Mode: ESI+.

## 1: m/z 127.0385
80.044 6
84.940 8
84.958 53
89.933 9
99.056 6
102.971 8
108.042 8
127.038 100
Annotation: Ion formula probably C6H7O3+. A better scan would help confirm this. Elutes at 656 s.

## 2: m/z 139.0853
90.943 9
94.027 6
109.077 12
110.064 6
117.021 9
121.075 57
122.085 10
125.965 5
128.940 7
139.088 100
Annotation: Ranked ion formulas (unconfirmed): C7H11N2O+ 0.87. If right, neutral C7H10N2O, [M+H]+. Under C7H11N2O+: fragments: 121.075 C7H9N2+, 109.077 C6H9N2+, 94.027 C5H4NO+. Precursor loses H2O to 121.075, C2H7N to 94.027. Elutes at 660 s.

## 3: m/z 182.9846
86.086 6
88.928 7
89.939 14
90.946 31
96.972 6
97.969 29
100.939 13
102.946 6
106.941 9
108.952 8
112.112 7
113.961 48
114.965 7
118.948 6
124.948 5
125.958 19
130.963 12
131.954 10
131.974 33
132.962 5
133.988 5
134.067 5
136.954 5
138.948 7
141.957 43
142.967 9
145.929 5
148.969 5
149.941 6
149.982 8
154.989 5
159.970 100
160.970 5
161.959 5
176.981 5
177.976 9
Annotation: Likely inorganic or metal-containing ion. A better scan would help confirm this. Elutes at 644 s.

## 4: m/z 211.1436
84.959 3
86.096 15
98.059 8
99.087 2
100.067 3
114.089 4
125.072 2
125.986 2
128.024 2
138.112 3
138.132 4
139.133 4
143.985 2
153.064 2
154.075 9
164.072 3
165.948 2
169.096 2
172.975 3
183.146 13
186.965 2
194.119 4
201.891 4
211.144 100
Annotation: Tentatively Cyclo(proline-leucine), CC(C)CC1NC(=O)C2CCCN2C1=O or a related isomer (C11H18N2O2, [M+H]+). Elutes at 652 s.

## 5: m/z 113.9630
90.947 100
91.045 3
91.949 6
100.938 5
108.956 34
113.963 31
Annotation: Likely iron adduct ion: FeC2H4NO+. A better scan would help confirm this. Elutes at 671 s.

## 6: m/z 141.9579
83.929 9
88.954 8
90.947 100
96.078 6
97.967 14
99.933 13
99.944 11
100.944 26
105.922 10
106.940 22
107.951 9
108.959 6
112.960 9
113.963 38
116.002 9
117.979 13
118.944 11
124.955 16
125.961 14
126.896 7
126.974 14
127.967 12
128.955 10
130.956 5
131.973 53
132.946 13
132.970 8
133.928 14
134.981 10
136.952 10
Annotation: Likely inorganic or metal-containing ion. Elutes at 644 s.

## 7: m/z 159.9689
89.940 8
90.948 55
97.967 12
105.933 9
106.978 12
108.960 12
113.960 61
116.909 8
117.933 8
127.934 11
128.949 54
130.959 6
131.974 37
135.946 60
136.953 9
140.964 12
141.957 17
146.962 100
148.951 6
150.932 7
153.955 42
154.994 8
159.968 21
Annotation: Likely inorganic or metal-containing ion. Elutes at 646 s.

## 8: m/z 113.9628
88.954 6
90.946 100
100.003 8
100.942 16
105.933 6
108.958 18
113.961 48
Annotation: Likely iron adduct ion: FeC2H4NO+. A better scan would help confirm this. Elutes at 639 s.

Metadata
Organism: Escherichia coli
MS platform: maXis 4G
Study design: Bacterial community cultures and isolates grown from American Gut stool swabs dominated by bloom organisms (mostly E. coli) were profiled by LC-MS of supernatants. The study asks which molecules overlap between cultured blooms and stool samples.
This injection: medium: tryptic soy broth; extract: solid-phase extraction, methanol eluate; material: culture supernatant
Project: AMG Bloom Attack
